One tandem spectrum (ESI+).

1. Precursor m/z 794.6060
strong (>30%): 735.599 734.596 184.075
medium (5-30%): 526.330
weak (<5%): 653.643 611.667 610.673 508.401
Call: Likely the lipid PC 38:3 (C46H86NO8P, [M+H-H2O]+). A better scan would help confirm this. Elutes at 21.7 min.
Assigned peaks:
  184.075: C12H10NO+
  526.330: C28H49NO6P+

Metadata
Species: Homo sapiens
Instrument: LTQ Velos ETD
Study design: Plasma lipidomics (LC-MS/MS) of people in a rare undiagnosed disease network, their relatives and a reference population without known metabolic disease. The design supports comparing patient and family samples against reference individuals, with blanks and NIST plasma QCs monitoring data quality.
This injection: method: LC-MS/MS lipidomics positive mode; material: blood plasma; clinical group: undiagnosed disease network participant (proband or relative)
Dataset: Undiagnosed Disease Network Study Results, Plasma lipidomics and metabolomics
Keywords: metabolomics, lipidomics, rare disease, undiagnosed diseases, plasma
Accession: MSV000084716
